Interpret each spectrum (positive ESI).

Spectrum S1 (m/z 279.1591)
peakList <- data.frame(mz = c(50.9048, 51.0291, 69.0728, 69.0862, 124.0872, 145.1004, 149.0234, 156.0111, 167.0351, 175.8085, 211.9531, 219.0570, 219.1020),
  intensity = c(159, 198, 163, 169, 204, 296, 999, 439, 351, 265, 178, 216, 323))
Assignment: C16H23O4+; most likely C16H22O4 as [M+H]+. No structure assigned. RT 0.1 min.

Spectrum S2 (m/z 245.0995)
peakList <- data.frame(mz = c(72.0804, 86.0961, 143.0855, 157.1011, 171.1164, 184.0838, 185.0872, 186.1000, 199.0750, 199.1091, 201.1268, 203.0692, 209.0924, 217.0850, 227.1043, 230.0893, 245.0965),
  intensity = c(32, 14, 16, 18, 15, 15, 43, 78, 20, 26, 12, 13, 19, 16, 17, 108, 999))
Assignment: Small ions: 171.1164 C13H15+, 157.1011 C12H13+, 143.0855 C11H11+, 86.0961 C5H12N+, 72.0804 C4H10N+. RT 0.9 min.

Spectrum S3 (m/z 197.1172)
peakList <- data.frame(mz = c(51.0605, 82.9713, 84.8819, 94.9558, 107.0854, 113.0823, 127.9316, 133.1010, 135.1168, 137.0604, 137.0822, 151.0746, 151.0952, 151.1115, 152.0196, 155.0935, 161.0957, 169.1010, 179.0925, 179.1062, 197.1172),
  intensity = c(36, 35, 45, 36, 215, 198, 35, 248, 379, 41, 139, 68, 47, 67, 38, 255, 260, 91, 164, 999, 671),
  annotation = c(NA, NA, NA, NA, "C8H11+ loss of C3H6O3", NA, NA, "C10H13+ loss of CH2O2 + H2O", "C10H15+ loss of CH2O3", "C8H9O2+ loss of C3H8O", NA, "C9H11O2+ loss of C2H6O", NA, "C10H15O+ loss of CH2O2", NA, NA, "C11H13O+ loss of 2 H2O", NA, NA, "C11H15O2+ loss of H2O", "precursor"))
Assignment: Tentatively Loliolide, CC1(C)CC(O)CC2(C)OC(=O)C=C12 or a related isomer (C11H16O3, [M+H]+). RT 0.5 min.
Candidates for C11H16O3 [M+H]+, with the chance of each: Loliolide, CC1(C)CC(O)CC2(C)OC(=O)C=C12: 41%; none of these: 59%

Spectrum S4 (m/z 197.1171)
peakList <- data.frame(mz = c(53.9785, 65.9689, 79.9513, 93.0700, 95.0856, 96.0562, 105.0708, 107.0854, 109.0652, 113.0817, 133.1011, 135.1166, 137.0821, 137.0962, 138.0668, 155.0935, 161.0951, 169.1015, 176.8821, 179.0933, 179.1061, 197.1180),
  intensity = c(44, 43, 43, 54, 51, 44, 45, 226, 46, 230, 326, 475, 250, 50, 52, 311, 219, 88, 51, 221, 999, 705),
  annotation = c(NA, NA, NA, "C7H9+", "C7H11+", NA, "C8H9+ loss of C3H8O3", "C8H11+ loss of C3H6O3", "C7H9O+ loss of C4H8O2", NA, "C10H13+ loss of CH2O2 + H2O", "C10H15+ loss of CH2O3", NA, "C9H13O+ loss of C2H4O2", NA, NA, "C11H13O+ loss of 2 H2O", NA, NA, NA, "C11H15O2+ loss of H2O", "precursor"))
Assignment: Tentatively Loliolide, CC1(C)CC(O)CC2(C)OC(=O)C=C12 or a related isomer (C11H16O3, [M+H]+). RT 0.3 min.
Candidates for C11H16O3 [M+H]+, with the chance of each: Loliolide, CC1(C)CC(O)CC2(C)OC(=O)C=C12: 41%; none of these: 59%

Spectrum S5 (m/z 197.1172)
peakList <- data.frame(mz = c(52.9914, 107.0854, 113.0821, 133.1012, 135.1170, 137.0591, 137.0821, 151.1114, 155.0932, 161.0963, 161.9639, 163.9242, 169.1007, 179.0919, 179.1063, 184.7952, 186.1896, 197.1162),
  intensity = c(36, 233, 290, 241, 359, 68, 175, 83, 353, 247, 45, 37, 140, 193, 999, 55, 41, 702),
  annotation = c(NA, "C8H11+ loss of C3H6O3", NA, "C10H13+ loss of CH2O2 + H2O", "C10H15+ loss of CH2O3", "C8H9O2+ loss of C3H8O", NA, "C10H15O+ loss of CH2O2", NA, "C11H13O+ loss of 2 H2O", NA, NA, NA, NA, "C11H15O2+ loss of H2O", NA, NA, "precursor"))
Assignment: Likely Loliolide, CC1(C)CC(O)CC2(C)OC(=O)C=C12 or a close isomer (C11H16O3, [M+H]+). RT 0.1 min.
Candidates for C11H16O3 [M+H]+, with the chance of each: Loliolide, CC1(C)CC(O)CC2(C)OC(=O)C=C12: 44%; none of these: 56%

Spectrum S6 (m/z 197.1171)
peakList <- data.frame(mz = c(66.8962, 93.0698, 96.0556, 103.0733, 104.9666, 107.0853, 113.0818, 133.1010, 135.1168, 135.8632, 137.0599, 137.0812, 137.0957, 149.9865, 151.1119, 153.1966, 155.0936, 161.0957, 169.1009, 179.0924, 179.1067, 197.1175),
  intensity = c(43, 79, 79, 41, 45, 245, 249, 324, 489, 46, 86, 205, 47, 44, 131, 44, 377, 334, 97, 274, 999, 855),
  annotation = c(NA, "C7H9+", NA, NA, NA, "C8H11+ loss of C3H6O3", NA, "C10H13+ loss of CH2O2 + H2O", "C10H15+ loss of CH2O3", NA, "C8H9O2+ loss of C3H8O", NA, "C9H13O+ loss of C2H4O2", NA, "C10H15O+ loss of CH2O2", NA, NA, "C11H13O+ loss of 2 H2O", NA, NA, "C11H15O2+ loss of H2O", "precursor"))
Assignment: Tentatively Loliolide, CC1(C)CC(O)CC2(C)OC(=O)C=C12 or a related isomer (C11H16O3, [M+H]+). RT 0.3 min.
Candidates for C11H16O3 [M+H]+, with the chance of each: Loliolide, CC1(C)CC(O)CC2(C)OC(=O)C=C12: 41%; none of these: 59%

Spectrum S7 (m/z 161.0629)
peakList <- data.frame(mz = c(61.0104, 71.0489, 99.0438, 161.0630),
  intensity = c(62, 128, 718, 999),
  annotation = c("C2H5S+", "C4H7O+ loss of C3H6OS", "C5H7O2+ loss of C2H6S", "precursor"))
Assignment: Tentative composition C7H13O2S+. RT 0.9 min.
Candidates for C7H13O2S [M]+, with the chance of each: [(E)-4-methoxy-4-oxobut-2-enyl]-dimethylsulfanium, COC(=O)C=CC[S+](C)C: 10%; C=C(C[S+](C)C)C(=O)OC (in silico): 5%; CC(=O)C(=O)CC[S+](C)C (in silico): 4%; none of these: 81%

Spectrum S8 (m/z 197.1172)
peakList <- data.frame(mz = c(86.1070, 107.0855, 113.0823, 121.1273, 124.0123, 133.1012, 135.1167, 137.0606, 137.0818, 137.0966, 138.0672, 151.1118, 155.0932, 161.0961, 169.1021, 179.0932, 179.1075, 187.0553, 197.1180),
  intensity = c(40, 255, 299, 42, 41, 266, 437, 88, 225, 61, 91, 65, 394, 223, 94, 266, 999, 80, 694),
  annotation = c(NA, "C8H11+ loss of C3H6O3", NA, NA, NA, "C10H13+ loss of CH2O2 + H2O", "C10H15+ loss of CH2O3", "C8H9O2+ loss of C3H8O", NA, "C9H13O+ loss of C2H4O2", NA, "C10H15O+ loss of CH2O2", NA, "C11H13O+ loss of 2 H2O", NA, NA, "C11H15O2+ loss of H2O", NA, "precursor"))
Assignment: Likely Loliolide, CC1(C)CC(O)CC2(C)OC(=O)C=C12 or a close isomer (C11H16O3, [M+H]+). RT 0.4 min.
Candidates for C11H16O3 [M+H]+, with the chance of each: Loliolide, CC1(C)CC(O)CC2(C)OC(=O)C=C12: 45%; none of these: 55%

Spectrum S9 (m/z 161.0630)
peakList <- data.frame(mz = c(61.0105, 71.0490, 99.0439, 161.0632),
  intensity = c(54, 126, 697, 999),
  annotation = c("C2H5S+", "C4H7O+ loss of C3H6OS", "C5H7O2+ loss of C2H6S", "precursor"))
Assignment: Tentative composition C7H13O2S+. RT 0.8 min.
Candidates for C7H13O2S [M]+, with the chance of each: [(E)-4-methoxy-4-oxobut-2-enyl]-dimethylsulfanium, COC(=O)C=CC[S+](C)C: 10%; C=C(C[S+](C)C)C(=O)OC (in silico): 5%; CC(=O)C(=O)CC[S+](C)C (in silico): 4%; none of these: 81%

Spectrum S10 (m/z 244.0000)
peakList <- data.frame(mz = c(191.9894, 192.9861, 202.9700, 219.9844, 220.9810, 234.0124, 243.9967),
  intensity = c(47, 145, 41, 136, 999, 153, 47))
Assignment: Reads as inorganic or metal-containing ion. RT 0.7 min.

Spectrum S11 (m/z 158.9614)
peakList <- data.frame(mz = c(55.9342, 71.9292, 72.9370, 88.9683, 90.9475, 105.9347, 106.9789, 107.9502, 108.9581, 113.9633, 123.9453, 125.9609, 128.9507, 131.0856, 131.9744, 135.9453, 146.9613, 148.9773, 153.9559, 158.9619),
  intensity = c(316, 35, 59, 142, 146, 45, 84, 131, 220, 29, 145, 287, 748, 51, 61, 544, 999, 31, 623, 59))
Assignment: Reads as inorganic or metal-containing ion. RT 0.6 min.

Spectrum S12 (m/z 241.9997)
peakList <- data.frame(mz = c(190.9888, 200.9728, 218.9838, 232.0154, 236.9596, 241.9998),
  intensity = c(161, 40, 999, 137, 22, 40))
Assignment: Reads as inorganic or metal-containing ion. RT 0.7 min.

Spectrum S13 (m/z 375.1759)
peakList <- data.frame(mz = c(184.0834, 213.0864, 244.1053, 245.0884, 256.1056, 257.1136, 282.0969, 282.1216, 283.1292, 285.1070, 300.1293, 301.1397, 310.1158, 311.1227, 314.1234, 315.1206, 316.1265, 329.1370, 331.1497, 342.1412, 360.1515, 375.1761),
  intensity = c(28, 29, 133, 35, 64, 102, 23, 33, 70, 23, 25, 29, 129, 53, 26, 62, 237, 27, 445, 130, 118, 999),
  annotation = c(NA, "C9H13N2O4+", "C10H16N2O5+•", NA, "C11H16N2O5+•", "C11H17N2O5+", "C13H16NO6+ loss of C3H11NO2", NA, "C13H19N2O5+ loss of C3H8O3", "C12H17N2O6+ loss of C4H10O2", NA, "C13H21N2O6+ loss of C3H6O2", "C14H18N2O6+•", "C14H19N2O6+ loss of C2H8O2", "C14H20NO7+ loss of C2H7NO", NA, "C13H20N2O7+•", NA, "C14H23N2O7+ loss of C2H4O", "C15H22N2O7+•", "C15H24N2O8+•", "precursor"))
Assignment: C16H27N2O8+; most likely C16H26N2O8 as [M+H]+. No structure assigned. RT 1.0 min.

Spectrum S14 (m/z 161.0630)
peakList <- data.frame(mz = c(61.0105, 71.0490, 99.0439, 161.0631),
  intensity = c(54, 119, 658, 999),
  annotation = c("C2H5S+", "C4H7O+ loss of C3H6OS", "C5H7O2+ loss of C2H6S", "precursor"))
Assignment: Tentative composition C7H13O2S+. RT 0.9 min.
Candidates for C7H13O2S [M]+, with the chance of each: [(E)-4-methoxy-4-oxobut-2-enyl]-dimethylsulfanium, COC(=O)C=CC[S+](C)C: 10%; C=C(C[S+](C)C)C(=O)OC (in silico): 5%; CC(=O)C(=O)CC[S+](C)C (in silico): 4%; none of these: 81%

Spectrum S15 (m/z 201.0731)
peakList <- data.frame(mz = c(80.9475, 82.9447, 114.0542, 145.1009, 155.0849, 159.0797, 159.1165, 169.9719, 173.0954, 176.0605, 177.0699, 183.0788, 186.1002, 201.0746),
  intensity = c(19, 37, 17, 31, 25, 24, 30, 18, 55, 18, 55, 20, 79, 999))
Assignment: Tentative composition C7H14NaO5+. This spectrum alone may not be enough to confirm it. RT 0.9 min.

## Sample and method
Source given for the study: environmental samples
Acquired on: Q Exactive
Preparation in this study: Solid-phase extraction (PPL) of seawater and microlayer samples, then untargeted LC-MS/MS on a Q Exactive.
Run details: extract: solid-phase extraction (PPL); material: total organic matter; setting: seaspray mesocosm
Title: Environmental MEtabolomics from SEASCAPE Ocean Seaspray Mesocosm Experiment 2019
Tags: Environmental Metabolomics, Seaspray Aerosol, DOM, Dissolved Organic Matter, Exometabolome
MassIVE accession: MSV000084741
